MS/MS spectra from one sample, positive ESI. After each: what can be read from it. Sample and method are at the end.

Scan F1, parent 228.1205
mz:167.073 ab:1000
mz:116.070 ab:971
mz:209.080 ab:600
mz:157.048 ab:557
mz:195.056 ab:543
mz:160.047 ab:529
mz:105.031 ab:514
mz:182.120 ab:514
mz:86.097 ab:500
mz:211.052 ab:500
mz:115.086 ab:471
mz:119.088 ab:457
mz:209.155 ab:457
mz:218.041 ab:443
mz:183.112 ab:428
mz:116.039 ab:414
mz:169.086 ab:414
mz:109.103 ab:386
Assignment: Low-mass fragments fit 116.070 C5H10NO2+, 109.103 C8H13+, 86.097 C5H12N+. Possible markers: 86.097 (leucine or isoleucine immonium). RT = 1.7 min

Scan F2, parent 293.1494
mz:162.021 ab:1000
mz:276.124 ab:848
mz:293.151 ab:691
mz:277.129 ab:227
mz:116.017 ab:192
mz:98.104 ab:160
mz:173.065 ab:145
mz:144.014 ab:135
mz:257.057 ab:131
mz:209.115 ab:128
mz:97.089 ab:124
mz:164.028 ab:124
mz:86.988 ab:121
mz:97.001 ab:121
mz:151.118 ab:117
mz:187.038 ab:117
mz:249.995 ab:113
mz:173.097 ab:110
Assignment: Precursor loses NH3 to 276.124. Tentative formulas, best first: C12H25N2O4S+, score 0.21. RT = 2.5 min

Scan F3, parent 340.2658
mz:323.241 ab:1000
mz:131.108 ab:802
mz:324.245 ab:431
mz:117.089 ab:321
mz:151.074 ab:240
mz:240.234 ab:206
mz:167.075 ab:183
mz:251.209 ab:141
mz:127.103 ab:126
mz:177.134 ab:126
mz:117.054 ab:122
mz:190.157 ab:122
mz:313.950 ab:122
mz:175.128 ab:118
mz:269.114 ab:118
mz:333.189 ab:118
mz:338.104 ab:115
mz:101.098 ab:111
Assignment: Precursor loses NH3 to 323.241. Low-mass fragments fit 131.108 C7H15O2+, 117.054 C5H9O3+. RT = 3.9 min

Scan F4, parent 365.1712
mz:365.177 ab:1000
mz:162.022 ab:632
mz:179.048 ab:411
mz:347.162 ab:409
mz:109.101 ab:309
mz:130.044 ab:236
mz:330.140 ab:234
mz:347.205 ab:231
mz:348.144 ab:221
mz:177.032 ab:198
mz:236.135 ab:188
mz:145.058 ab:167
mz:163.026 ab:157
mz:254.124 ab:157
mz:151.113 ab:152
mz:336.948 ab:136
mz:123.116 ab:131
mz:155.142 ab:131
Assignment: Precursor loses NH3 to 348.144, H2O to 347.162. Tentative formulas, best first: C15H29N2O6S+, score 0.13. RT = 3.1 min

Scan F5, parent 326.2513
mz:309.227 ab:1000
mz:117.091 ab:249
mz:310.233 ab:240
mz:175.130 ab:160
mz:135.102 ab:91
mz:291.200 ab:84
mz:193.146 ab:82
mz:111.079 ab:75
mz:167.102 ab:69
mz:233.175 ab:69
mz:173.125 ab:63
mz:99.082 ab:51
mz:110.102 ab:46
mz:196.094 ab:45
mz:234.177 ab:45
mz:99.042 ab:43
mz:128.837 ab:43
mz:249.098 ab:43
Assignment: Precursor loses NH3 to 309.227. Tentative formulas, best first: C19H36NOS+, score 0.11. RT = 3.4 min

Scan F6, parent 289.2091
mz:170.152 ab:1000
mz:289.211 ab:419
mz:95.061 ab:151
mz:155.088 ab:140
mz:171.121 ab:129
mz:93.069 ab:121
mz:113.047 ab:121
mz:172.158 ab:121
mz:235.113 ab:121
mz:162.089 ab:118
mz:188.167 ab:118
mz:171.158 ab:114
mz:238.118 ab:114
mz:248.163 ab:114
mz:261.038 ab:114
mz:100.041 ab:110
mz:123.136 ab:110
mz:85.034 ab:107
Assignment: Unknown. RT = 3.2 min

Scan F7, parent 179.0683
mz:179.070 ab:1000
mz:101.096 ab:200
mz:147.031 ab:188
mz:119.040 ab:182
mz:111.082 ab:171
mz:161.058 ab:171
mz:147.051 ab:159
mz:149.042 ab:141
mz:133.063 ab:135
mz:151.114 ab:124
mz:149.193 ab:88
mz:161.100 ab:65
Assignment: The ion is C10H11O3+. A better scan would help confirm this. RT = 3.0 min

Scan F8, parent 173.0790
mz:85.064 ab:1000 (C5H9O+ loss of C3H4O3)
mz:155.070 ab:946 (C8H11O3+ loss of H2O)
mz:127.075 ab:831 (C7H11O2+ loss of CH2O2)
mz:173.080 ab:771 (precursor)
mz:156.073 ab:304
mz:110.060 ab:216
mz:109.065 ab:209 (C7H9O+ loss of CH2O2 + H2O)
mz:155.110 ab:209
mz:145.089 ab:203
mz:128.081 ab:196
mz:138.099 ab:196
mz:157.078 ab:196
mz:86.066 ab:169
mz:113.059 ab:169 (C6H9O2+ loss of C2H4O2)
mz:125.068 ab:149
mz:128.061 ab:128
mz:129.079 ab:88
mz:145.105 ab:68
Assignment: Best ion formula, uncertain: C8H13O4+. (p = 0.61). RT = 2.5 min

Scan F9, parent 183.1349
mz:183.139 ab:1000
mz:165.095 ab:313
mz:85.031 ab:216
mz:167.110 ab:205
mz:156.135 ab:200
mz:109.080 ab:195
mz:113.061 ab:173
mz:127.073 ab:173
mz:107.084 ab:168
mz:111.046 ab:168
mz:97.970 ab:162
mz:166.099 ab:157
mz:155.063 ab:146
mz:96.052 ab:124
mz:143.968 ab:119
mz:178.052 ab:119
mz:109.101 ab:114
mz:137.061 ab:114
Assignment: Precursor loses C4H8 to 127.073. RT = 3.5 min

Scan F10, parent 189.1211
mz:189.122 ab:1000 (precursor)
mz:132.101 ab:975 (C6H14NO2+ loss of C2H3NO)
mz:143.117 ab:368 (C7H15N2O+ loss of CH2O2)
mz:133.105 ab:166
mz:156.032 ab:137
mz:171.038 ab:134
mz:149.096 ab:130
mz:102.057 ab:123 (C4H8NO2+ loss of C4H9NO)
mz:86.116 ab:112
mz:100.047 ab:112
mz:142.084 ab:108 (C7H12NO2+ loss of CH5NO)
mz:143.091 ab:105
mz:95.090 ab:101
mz:99.008 ab:101 (C4H3O3+ loss of C4H14N2)
mz:167.963 ab:101
mz:86.100 ab:97
mz:81.934 ab:94
mz:143.140 ab:87
Assignment: C8H17N2O3+; most likely C8H16N2O3 as [M+H]+. No structure assigned. Likely class: Carboxylic acids and derivatives. A better scan would help confirm this. (p = 0.92). RT = 0.8 min.
Possible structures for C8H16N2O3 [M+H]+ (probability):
Gly-Ile, CCC(C)C(NC(=O)CN)C(=O)O, p=0.15
not listed, p=0.85

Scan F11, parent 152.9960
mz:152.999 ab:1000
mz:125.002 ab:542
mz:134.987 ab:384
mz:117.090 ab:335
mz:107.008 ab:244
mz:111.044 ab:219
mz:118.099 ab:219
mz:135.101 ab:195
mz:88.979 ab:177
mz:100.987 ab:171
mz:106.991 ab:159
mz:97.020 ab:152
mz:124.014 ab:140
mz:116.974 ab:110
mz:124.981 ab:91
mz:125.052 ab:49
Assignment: Precursor loses H2O to 134.987, CO to 125.002, CH2O2 to 106.991, CH2O2 + H2O to 88.979. RT = 1.1 min

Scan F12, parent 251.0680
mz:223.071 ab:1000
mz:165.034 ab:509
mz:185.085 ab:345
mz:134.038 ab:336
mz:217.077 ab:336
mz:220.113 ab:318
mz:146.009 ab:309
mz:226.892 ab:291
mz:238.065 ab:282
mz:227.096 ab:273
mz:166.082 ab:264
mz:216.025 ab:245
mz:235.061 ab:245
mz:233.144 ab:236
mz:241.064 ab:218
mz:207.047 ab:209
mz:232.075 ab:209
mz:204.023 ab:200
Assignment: Not annotated. RT = 1.0 min

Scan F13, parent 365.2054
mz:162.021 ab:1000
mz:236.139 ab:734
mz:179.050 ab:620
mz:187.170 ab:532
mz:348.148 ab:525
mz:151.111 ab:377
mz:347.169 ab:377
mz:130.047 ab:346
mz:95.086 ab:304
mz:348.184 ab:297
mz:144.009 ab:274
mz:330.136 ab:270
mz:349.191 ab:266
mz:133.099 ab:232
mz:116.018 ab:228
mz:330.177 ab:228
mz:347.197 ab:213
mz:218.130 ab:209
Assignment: Precursor loses H2O to 347.197. Low-mass fragments fit 95.086 C7H11+. RT = 3.1 min

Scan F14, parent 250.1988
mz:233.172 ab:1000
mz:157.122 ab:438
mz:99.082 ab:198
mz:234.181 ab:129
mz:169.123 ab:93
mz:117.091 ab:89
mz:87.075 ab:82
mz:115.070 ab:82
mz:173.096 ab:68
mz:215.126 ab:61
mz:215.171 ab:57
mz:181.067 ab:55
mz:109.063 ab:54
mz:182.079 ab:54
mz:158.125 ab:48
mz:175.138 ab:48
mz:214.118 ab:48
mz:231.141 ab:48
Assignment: Best ion formula, uncertain: C12H28NO4+. Another ion of the same compound would help confirm this. RT = 3.6 min

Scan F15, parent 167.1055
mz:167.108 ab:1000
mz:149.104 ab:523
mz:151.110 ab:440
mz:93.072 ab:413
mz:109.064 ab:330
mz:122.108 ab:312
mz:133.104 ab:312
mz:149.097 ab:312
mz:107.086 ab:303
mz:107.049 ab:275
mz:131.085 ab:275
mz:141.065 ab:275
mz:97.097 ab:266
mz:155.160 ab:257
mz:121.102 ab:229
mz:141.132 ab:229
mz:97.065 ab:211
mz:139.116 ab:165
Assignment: Best ion formula, uncertain: C10H15O2+. RT = 2.7 min

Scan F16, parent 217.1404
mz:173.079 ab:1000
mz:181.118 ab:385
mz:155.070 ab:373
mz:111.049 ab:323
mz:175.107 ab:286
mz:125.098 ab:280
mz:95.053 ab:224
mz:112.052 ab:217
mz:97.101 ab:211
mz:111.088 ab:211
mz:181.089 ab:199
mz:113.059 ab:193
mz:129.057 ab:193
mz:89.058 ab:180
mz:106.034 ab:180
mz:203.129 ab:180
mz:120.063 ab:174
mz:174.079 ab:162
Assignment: Precursor loses 2 H2O to 181.118. Low-mass fragments fit 89.058 C4H9O2+. Possible markers: 89.058 (polyethylene glycol unit). RT = 2.7 min

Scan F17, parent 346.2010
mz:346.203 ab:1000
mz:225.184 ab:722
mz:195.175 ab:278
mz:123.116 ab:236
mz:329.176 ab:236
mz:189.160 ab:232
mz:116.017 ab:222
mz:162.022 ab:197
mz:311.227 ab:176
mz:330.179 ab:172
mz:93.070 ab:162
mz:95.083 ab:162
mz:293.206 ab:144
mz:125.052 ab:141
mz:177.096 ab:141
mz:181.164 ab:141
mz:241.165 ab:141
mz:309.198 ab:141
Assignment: Precursor loses NH3 to 329.176. RT = 3.7 min

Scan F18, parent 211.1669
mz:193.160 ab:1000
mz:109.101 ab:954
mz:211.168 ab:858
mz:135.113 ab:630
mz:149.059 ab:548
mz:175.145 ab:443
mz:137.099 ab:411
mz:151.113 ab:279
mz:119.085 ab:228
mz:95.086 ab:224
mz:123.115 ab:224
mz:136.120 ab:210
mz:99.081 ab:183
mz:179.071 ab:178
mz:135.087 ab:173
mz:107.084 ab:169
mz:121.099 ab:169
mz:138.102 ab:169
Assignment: The ion is C13H23O2+. A better scan would help confirm this. RT = 3.6 min

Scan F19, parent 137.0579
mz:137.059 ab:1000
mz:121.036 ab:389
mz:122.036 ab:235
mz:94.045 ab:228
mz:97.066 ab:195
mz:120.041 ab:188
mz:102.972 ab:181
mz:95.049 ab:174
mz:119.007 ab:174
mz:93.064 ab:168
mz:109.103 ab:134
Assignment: Best ion formula, uncertain: C8H9O2+. A better scan would help confirm this. RT = 2.2 min

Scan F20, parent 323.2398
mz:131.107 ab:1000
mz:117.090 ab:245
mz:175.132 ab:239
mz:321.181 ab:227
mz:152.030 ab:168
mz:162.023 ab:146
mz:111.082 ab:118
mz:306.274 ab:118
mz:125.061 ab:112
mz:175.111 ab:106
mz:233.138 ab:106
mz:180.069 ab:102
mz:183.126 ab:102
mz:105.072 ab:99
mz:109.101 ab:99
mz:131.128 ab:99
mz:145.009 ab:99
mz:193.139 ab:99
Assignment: Low-mass fragments fit 131.128 C5H15N4+. Tentative formulas, best first: C16H35O6+, score 0.11. RT = 3.9 min

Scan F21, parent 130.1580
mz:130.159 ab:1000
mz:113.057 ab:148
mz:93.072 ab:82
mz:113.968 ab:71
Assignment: Best ion formula, uncertain: C8H20N+. RT = 1.3 min

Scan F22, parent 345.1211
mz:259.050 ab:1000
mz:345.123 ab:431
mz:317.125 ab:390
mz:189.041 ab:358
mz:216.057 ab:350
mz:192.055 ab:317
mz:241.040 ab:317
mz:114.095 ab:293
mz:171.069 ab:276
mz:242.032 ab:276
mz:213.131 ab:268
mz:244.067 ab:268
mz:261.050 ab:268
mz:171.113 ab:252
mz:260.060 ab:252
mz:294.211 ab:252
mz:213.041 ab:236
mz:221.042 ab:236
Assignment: Precursor loses CO to 317.125. RT = 1.9 min

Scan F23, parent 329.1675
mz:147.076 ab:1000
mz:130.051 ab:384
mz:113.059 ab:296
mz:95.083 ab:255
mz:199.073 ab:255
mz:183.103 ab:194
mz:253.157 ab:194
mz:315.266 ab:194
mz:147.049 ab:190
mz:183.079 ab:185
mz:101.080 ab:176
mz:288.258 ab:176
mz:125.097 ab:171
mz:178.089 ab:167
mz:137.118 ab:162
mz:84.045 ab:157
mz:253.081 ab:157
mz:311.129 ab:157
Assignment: Best ion formula, uncertain: C15H25N2O6+. A better scan would help confirm this. RT = 3.0 min

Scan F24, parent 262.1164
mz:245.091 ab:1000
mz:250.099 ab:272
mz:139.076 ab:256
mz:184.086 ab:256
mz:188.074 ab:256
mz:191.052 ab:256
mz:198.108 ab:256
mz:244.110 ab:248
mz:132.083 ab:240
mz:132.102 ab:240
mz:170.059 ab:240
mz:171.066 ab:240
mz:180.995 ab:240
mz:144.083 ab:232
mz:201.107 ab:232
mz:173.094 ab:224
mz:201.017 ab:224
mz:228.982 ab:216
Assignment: Precursor loses NH3 to 245.091. Tentative formulas, best first: C13H16N3O3+, score 0.62. The first would be C13H15N3O3 as [M+H]+. Under C13H16N3O3+: main product ions: 245.091 C13H13N2O3+, 244.110 C13H14N3O2+, 184.086 C11H10N3+, 173.094 C7H13N2O3+, 170.059 C11H8NO+, 139.076 C8H11O2+. RT = 1.7 min

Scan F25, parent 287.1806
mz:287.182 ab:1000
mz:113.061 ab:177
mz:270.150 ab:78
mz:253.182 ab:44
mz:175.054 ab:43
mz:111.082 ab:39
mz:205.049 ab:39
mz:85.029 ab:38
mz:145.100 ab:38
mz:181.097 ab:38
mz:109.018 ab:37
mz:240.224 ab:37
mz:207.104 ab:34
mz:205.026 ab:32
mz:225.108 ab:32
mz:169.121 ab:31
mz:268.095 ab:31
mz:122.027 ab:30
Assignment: Low-mass fragments fit 85.029 C4H5O2+. Tentative formulas, best first: C14H27N2O2S+, score 0.41. RT = 3.4 min

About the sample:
Organism: Homo sapiens
Instrument: maXis
Study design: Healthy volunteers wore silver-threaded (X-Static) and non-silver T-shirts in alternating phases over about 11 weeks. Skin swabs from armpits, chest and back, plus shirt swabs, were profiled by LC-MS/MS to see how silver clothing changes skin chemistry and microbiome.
Time: Week 3
Clinical group: healthy
Material: skin swab, armpit
Method: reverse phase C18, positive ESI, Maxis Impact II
Data set: Lululemon clothes study
Repository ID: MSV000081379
